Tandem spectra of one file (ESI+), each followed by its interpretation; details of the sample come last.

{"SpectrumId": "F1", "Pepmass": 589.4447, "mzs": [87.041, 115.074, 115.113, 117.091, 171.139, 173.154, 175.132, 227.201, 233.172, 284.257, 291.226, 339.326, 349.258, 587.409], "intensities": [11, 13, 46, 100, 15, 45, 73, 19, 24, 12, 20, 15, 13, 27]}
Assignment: Best ion formula, uncertain: C36H61O6+. This scan alone may not settle the call. Estimated probability 0.76. Elutes at 8.6 min.
Peak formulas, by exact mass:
  349.258 C18H37O6+
  339.326 C22H43O2+
  227.201 C14H27O2+
  175.132 C9H19O3+
  173.154 C10H21O2+
  117.091 C6H13O2+
  115.074 C6H11O2+

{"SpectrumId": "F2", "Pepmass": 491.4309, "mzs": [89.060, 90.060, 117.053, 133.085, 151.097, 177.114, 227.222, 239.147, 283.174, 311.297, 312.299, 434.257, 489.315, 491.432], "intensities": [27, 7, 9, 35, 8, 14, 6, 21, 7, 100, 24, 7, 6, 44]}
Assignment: Composition C28H59O6+; not identified further. This scan alone may not settle the call. Elutes at 8.4 min.

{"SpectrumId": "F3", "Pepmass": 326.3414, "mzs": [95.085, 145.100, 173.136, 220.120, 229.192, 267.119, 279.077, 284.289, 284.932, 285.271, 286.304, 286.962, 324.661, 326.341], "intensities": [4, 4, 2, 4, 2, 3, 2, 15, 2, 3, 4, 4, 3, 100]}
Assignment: Composition C21H44NO+; not identified further. This scan alone may not settle the call. Elutes at 8.4 min.

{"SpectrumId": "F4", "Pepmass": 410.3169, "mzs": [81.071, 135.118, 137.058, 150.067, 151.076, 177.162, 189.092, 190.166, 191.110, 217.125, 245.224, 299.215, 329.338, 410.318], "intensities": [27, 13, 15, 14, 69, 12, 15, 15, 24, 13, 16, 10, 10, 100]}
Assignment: Fragments with one fitting formula: 151.076 C9H11O2+. Elutes at 8.4 min.

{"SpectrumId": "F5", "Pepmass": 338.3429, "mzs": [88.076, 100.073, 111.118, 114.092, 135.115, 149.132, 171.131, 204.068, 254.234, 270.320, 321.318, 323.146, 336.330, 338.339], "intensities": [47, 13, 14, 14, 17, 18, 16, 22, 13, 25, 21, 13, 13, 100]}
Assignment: Best ion formula, uncertain: C22H44NO+. This scan alone may not settle the call. Elutes at 8.5 min.

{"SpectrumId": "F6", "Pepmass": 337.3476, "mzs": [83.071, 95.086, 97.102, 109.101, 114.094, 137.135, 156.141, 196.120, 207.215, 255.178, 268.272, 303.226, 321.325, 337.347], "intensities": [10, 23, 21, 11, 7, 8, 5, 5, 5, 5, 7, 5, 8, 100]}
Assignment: Best ion formula, uncertain: C23H45O+. This scan alone may not settle the call. Elutes at 8.6 min.

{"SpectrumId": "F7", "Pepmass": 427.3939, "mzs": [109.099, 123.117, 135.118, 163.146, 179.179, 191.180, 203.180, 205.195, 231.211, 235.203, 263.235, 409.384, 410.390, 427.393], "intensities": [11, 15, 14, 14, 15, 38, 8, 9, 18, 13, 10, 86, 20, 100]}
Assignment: Likely formula C30H50O ([M+H]+, ion C30H51O+). Estimated probability 0.88. Elutes at 8.4 min.
Peak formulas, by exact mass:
  427.393 C30H51O+ precursor
  409.384 C30H49+
  263.235 C18H31O+
  231.211 C17H27+
  205.195 C15H25+
  203.180 C15H23+
  179.179 C13H23+
  123.117 C9H15+
Structure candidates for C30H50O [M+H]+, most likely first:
  beta-amyrin, CC1(C)CCC2(C)CCC3(C)C(=CCC4C5(C)CCC(O)C(C)(C)C5CCC43C)C2C1 0.13
  lanosterol, CC(C)=CCCC(C)C1CCC2(C)C3=C(CCC12C)C1(C)CCC(O)C(C)(C)C1CC3 0.06
  isomultiflorenol, CC1(C)CCC2(C)CCC3(C)C4=C(CCC3(C)C2C1)C1(C)CCC(O)C(C)(C)C1CC4 0.06
  Hancolupenol, CC(C)C1CCC2(C)CCC3(C)C4CCC5C(C)(CCC(O)C5(C)C)C4=CCC3(C)C12 0.03
  none of these 0.72

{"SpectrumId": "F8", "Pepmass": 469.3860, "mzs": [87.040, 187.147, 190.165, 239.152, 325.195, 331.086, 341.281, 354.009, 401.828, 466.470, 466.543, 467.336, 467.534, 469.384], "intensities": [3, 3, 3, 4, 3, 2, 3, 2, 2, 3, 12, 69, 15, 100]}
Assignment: Best ion formula, uncertain: C26H54NaO5+. This ion alone may not settle the call. Elutes at 8.5 min.

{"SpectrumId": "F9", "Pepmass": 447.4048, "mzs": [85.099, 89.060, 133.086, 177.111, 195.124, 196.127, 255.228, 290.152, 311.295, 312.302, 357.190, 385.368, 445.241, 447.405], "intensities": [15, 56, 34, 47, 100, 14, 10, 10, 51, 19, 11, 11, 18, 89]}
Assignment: Best ion formula, uncertain: C26H55O5+. This scan alone may not settle the call. Elutes at 8.5 min.

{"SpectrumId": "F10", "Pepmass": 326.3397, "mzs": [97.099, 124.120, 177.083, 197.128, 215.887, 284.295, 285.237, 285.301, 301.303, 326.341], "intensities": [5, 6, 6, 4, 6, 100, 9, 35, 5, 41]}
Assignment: Best ion formula, uncertain: C21H44NO+. This scan alone may not settle the call. Estimated probability 0.88. Elutes at 8.4 min.
Peak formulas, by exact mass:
  326.341 C21H44NO+ precursor
  284.295 C18H38NO+
Structure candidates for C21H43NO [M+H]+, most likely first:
  N-propan-2-yloctadecanamide, CCCCCCCCCCCCCCCCCC(=O)NC(C)C 0.09
  16-methyl-N-propan-2-ylheptadecanamide, CC(C)CCCCCCCCCCCCCCC(=O)NC(C)C 0.06
  none of these 0.85

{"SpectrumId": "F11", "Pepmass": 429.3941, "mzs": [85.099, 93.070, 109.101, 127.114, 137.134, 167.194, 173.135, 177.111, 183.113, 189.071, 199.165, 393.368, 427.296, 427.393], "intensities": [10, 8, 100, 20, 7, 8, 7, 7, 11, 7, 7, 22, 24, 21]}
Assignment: Best ion formula, uncertain: C26H53O4+. Estimated probability 0.86. Elutes at 8.3 min.
Peak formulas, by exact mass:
  109.101 C8H13+
  93.070 C7H9+

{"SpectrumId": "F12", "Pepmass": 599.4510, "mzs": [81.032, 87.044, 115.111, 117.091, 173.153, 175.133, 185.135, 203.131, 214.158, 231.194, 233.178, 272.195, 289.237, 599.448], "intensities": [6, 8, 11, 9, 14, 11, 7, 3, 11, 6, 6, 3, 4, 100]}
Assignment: Best ion formula, uncertain: C32H64NaO8+. This scan alone may not settle the call. Estimated probability 0.72. Elutes at 8.6 min.
Peak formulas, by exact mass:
  599.448 C32H64NaO8+ precursor
  289.237 C16H33O4+
  231.194 C13H27O3+
  175.133 C9H19O3+
  173.153 C10H21O2+
  117.091 C6H13O2+
  115.111 C7H15O+
  87.044 C4H7O2+
  81.032 C3H6NaO+

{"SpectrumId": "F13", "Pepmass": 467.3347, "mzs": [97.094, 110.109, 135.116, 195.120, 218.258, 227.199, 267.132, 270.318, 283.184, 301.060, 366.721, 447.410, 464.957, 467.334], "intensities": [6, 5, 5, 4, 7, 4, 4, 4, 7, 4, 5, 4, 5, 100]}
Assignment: Best ion formula, uncertain: C27H47O6+. This scan alone may not settle the call. Elutes at 8.5 min.

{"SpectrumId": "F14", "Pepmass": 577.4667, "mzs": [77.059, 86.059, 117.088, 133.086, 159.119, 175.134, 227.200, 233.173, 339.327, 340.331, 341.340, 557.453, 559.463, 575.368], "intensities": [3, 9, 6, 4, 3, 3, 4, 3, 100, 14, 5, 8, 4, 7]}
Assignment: Likely formula C32H64O8 ([M+H]+, ion C32H65O8+). Estimated probability 0.86. Elutes at 8.6 min.
Peak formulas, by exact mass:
  341.340 C22H45O2+
  339.327 C22H43O2+
  227.200 C14H27O2+
Structure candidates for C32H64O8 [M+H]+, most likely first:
  CCCCCCCCCCCCCCCCCC(=O)OCCCCOCCOCCOCCOCCOCCO 0.11
  CCCCCCCCCCCCCCCCCCCC(=O)OCCOCCOCCOCCOCCOCCO (in silico) 0.10
  none of these 0.79

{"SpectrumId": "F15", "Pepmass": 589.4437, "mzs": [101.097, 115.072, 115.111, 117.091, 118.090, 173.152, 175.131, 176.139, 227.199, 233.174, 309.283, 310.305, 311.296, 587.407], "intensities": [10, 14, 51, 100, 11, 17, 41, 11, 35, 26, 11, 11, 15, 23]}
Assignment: Best ion formula, uncertain: C36H61O6+. This scan alone may not settle the call. Estimated probability 0.68. Elutes at 8.6 min.
Peak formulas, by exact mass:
  233.174 C12H25O4+
  227.199 C14H27O2+
  117.091 C6H13O2+
  115.111 C7H15O+

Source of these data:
Organism or sample type: Homo sapiens
Acquired on: maXis
Study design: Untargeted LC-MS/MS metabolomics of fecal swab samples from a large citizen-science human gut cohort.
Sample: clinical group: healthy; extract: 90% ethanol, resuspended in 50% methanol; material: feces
Title: AmericanGut3K dataset
Keywords: Fecal
MassIVE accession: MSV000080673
